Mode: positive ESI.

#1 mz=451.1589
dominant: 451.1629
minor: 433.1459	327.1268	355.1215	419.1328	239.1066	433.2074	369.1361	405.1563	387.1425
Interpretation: Reads as metal adduct ion. It comes off at 5.1 min.

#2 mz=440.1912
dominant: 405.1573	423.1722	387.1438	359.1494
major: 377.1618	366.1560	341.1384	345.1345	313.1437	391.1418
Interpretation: Ion formula C21H30NO9+; adduct and structure open. It comes off at 5.1 min.
Peak assignments: 313.1437 C19H21O4+; 341.1384 C20H21O5+; 345.1345 C19H21O6+; 359.1494 C20H23O6+; 366.1560 C18H24NO7+; 387.1438 C21H23O7+

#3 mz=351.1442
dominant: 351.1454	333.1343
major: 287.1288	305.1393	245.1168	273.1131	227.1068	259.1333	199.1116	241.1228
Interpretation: Ion C18H23O7+, likely [M+H]+ of C18H22O7; structure open. It comes off at 5.1 min.
Peak assignments: 199.1116 C14H15O+; 227.1068 C15H15O2+; 241.1228 C16H17O2+; 245.1168 C15H17O3+; 259.1333 C16H19O3+; 287.1288 C17H19O4+; 305.1393 C17H21O5+; 333.1343 C18H21O6+; 351.1454 C18H23O7+ (precursor)

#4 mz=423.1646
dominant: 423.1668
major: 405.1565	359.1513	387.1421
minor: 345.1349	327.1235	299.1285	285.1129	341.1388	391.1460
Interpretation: Ion C21H27O9+, likely [M+H]+ of C21H26O9; structure open. It comes off at 5.1 min.
Peak assignments: 285.1129 C17H17O4+; 299.1285 C18H19O4+; 327.1235 C19H19O5+; 341.1388 C20H21O5+; 423.1668 C21H27O9+ (precursor)

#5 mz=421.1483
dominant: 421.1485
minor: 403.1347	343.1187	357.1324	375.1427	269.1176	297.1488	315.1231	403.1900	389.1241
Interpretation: Best ion formula, uncertain: C21H25O9+. This scan alone may not settle the call. It comes off at 5.1 min.
Peak assignments: 269.1176 C17H17O3+; 297.1488 C19H21O3+; 315.1231 C18H19O5+; 343.1187 C19H19O6+; 357.1324 C20H21O6+; 375.1427 C20H23O7+; 389.1241 C20H21O8+; 421.1485 C21H25O9+ (precursor)

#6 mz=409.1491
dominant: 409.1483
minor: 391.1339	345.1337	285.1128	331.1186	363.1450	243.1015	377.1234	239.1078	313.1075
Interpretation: Ion C20H25O9+, likely [M+H]+ of C20H24O9; structure open. It comes off at 5.1 min.
Peak assignments: 243.1015 C15H15O3+; 285.1128 C17H17O4+; 313.1075 C18H17O5+; 331.1186 C18H19O6+; 345.1337 C19H21O6+; 363.1450 C19H23O7+; 377.1234 C19H21O8+; 409.1483 C20H25O9+ (precursor)

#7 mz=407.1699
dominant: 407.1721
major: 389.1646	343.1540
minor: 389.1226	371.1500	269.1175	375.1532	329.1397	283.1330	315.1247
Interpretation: Ion C21H27O8+, likely [M+H]+ of C21H26O8; structure open. It comes off at 5.2 min.
Peak assignments: 269.1175 C17H17O3+; 283.1330 C18H19O3+; 343.1540 C20H23O5+; 371.1500 C21H23O6+; 407.1721 C21H27O8+ (precursor)

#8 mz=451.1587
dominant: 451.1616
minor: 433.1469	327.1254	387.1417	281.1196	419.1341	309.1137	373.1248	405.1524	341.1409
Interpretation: Ion formula C22H27O10+; adduct and structure open. This scan alone may not settle the call. It comes off at 5.2 min.

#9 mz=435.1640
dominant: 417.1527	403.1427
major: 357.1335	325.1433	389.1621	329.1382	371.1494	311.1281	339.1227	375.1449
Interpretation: Losses from the precursor: H2O to 417.1527, CH2O2 + H2O to 371.1494. It comes off at 5.2 min.

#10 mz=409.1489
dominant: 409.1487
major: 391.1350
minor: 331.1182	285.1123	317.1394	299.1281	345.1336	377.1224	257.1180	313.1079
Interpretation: Ion C20H25O9+, likely [M+H]+ of C20H24O9; structure open. It comes off at 5.2 min.
Peak assignments: 257.1180 C16H17O3+; 285.1123 C17H17O4+; 299.1281 C18H19O4+; 313.1079 C18H17O5+; 317.1394 C18H21O5+; 331.1182 C18H19O6+; 345.1336 C19H21O6+; 377.1224 C19H21O8+; 409.1487 C20H25O9+ (precursor)

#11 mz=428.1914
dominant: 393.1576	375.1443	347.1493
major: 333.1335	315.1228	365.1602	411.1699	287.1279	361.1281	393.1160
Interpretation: Ion C20H30NO9+, likely [M+NH4]+ of C20H26O9; structure open. It comes off at 5.3 min.
Peak assignments: 287.1279 C17H19O4+; 315.1228 C18H19O5+; 333.1335 C18H21O6+; 347.1493 C19H23O6+; 361.1281 C19H21O7+; 365.1602 C19H25O7+; 375.1443 C20H23O7+

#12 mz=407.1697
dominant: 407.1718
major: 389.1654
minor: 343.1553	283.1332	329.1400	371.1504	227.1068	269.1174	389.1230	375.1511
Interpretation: Ion C21H27O8+, likely [M+H]+ of C21H26O8; structure open. It comes off at 5.3 min.
Peak assignments: 227.1068 C15H15O2+; 269.1174 C17H17O3+; 283.1332 C18H19O3+; 407.1718 C21H27O8+ (precursor)

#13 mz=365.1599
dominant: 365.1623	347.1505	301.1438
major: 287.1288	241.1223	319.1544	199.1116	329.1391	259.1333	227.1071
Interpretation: Losses from the precursor: H2O to 347.1505, 2 H2O to 329.1391, CH2O2 to 319.1544, CH2O2 + H2O to 301.1438. Tentative formulas, best first: C14H30NaO7S+ 0.58; C20H21N4O3+ 0.30. The first would be C14H30O7S as [M+Na]+. Assuming C14H30NaO7S+: fragments: 347.1505 C14H28NaO6S+, 319.1544 C13H28NaO5S+, 301.1438 C13H26NaO4S+, 287.1288 C12H24NaO4S+, 259.1333 C11H24NaO3S+, 241.1223 C11H22NaO2S+, 227.1071 C10H20NaO2S+, 199.1116 C14H15O+. It comes off at 5.3 min.

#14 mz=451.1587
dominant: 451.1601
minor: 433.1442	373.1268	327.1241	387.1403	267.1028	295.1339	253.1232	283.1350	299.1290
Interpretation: Reads as metal adduct ion. It comes off at 5.3 min.

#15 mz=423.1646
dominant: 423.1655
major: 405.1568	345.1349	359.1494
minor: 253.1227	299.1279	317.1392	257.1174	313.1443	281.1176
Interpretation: Ion C21H27O9+, likely [M+H]+ of C21H26O9; structure open. It comes off at 5.3 min.
Peak assignments: 253.1227 C17H17O2+; 257.1174 C16H17O3+; 281.1176 C18H17O3+; 299.1279 C18H19O4+; 313.1443 C19H21O4+; 317.1392 C18H21O5+; 359.1494 C20H23O6+; 423.1655 C21H27O9+ (precursor)

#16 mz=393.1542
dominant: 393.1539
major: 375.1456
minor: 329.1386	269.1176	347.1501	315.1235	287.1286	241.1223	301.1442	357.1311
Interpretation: Ion C20H25O8+, likely [M+H]+ of C20H24O8; structure open. It comes off at 5.3 min.
Peak assignments: 241.1223 C16H17O2+; 269.1176 C17H17O3+; 287.1286 C17H19O4+; 301.1442 C18H21O4+; 315.1235 C18H19O5+; 329.1386 C19H21O5+; 347.1501 C19H23O6+; 393.1539 C20H25O8+ (precursor)

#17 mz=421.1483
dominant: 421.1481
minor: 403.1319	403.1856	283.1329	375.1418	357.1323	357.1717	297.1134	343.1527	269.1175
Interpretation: Ion formula C21H25O9+; adduct and structure open. Possibly formed in the source. It comes off at 5.3 min.
Peak assignments: 269.1175 C17H17O3+; 283.1329 C18H19O3+; 357.1323 C20H21O6+; 421.1481 C21H25O9+ (precursor)

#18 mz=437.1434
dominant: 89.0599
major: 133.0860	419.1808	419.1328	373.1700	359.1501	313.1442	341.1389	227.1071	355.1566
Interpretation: Losses from the precursor: H2O to 419.1328. Fragments with one fitting formula: 133.0860 C6H13O3+, 89.0599 C4H9O2+. Often a marker: 133.0860 (polyethylene glycol unit), 89.0599 (polyethylene glycol unit); isomers are possible. It comes off at 5.3 min.

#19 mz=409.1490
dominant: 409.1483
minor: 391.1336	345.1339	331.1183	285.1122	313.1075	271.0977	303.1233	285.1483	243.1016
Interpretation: Ion C20H25O9+, likely [M+H]+ of C20H24O9; structure open. It comes off at 5.3 min.
Peak assignments: 243.1016 C15H15O3+; 285.1122 C17H17O4+; 285.1483 C18H21O3+; 303.1233 C17H19O5+; 313.1075 C18H17O5+; 331.1183 C18H19O6+; 345.1339 C19H21O6+; 409.1483 C20H25O9+ (precursor)

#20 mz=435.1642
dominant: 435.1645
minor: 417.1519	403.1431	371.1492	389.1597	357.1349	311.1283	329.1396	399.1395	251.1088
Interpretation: Reads as metal adduct ion. It comes off at 5.4 min.

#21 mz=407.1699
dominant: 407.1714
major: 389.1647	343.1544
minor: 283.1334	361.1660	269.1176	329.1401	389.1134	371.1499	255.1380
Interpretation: Ion C21H27O8+, likely [M+H]+ of C21H26O8; structure open. It comes off at 5.4 min.
Peak assignments: 255.1380 C17H19O2+; 269.1176 C17H17O3+; 283.1334 C18H19O3+; 343.1544 C20H23O5+; 371.1499 C21H23O6+; 407.1714 C21H27O8+ (precursor)

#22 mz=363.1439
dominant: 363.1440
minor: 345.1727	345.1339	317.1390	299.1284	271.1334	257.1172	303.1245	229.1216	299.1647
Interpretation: Ion C19H23O7+, likely [M+H]+ of C19H22O7; structure open. It comes off at 5.4 min.
Peak assignments: 229.1216 C15H17O2+; 257.1172 C16H17O3+; 271.1334 C17H19O3+; 299.1284 C18H19O4+; 317.1390 C18H21O5+; 345.1339 C19H21O6+; 363.1440 C19H23O7+ (precursor)

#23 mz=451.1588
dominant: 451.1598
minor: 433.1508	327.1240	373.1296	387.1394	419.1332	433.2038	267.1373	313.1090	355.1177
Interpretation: Ion formula C22H27O10+; adduct and structure open. It comes off at 5.4 min.

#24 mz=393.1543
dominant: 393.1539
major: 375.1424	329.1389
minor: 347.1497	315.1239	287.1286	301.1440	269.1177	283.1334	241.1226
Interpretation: Ion C20H25O8+, likely [M+H]+ of C20H24O8; structure open. It comes off at 5.4 min.
Peak assignments: 241.1226 C16H17O2+; 269.1177 C17H17O3+; 283.1334 C18H19O3+; 287.1286 C17H19O4+; 301.1440 C18H21O4+; 329.1389 C19H21O5+; 347.1497 C19H23O6+; 393.1539 C20H25O8+ (precursor)

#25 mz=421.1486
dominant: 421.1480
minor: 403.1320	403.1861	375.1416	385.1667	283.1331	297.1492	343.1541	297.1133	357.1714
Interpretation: Best ion formula, uncertain: C21H25O9+. It comes off at 5.4 min.
Peak assignments: 283.1331 C18H19O3+; 297.1492 C19H21O3+; 343.1541 C20H23O5+; 421.1480 C21H25O9+ (precursor)

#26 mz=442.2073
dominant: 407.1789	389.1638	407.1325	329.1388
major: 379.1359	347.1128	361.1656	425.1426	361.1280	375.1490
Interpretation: Ion formula C21H32NO9+; adduct and structure open. This scan alone may not settle the call. It comes off at 5.4 min.

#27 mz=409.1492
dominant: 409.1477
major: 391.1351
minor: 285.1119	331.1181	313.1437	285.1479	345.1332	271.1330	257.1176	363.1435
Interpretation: Ion C20H25O9+, likely [M+H]+ of C20H24O9; structure open. It comes off at 5.4 min.
Peak assignments: 257.1176 C16H17O3+; 271.1330 C17H19O3+; 285.1119 C17H17O4+; 285.1479 C18H21O3+; 313.1437 C19H21O4+; 331.1181 C18H19O6+; 345.1332 C19H21O6+; 363.1435 C19H23O7+; 409.1477 C20H25O9+ (precursor)

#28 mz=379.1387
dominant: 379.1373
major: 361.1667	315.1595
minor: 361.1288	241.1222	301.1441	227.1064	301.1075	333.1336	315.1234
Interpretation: Best ion formula, uncertain: C19H23O8+. It comes off at 5.4 min.
Peak assignments: 227.1064 C15H15O2+; 241.1222 C16H17O2+; 301.1075 C17H17O5+; 301.1441 C18H21O4+; 315.1234 C18H19O5+; 333.1336 C18H21O6+; 361.1288 C19H21O7+; 379.1373 C19H23O8+ (precursor)

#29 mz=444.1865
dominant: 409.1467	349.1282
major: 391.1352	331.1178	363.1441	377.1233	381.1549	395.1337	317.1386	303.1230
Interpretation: Ion formula C20H30NO10+; adduct and structure open. It comes off at 5.5 min.
Peak assignments: 303.1230 C17H19O5+; 317.1386 C18H21O5+; 331.1178 C18H19O6+; 349.1282 C18H21O7+; 363.1441 C19H23O7+; 377.1233 C19H21O8+; 381.1549 C19H25O8+; 395.1337 C19H23O9+

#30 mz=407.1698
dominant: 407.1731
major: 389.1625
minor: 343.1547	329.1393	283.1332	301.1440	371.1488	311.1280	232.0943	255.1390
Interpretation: Losses from the precursor: 2 H2O to 371.1488, CH2O2 + H2O to 343.1547. It comes off at 5.5 min.

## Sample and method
Source given for the study: environmental samples
Acquired on: Q Exactive
Study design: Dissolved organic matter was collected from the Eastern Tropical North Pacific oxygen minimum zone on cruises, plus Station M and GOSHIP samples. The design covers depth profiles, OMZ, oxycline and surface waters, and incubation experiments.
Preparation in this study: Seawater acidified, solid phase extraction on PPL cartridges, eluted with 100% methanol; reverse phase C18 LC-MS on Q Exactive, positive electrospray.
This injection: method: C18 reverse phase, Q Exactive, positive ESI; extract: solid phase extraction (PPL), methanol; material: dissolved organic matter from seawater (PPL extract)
Title: Lab ETNP 2017 and 2018
Accession: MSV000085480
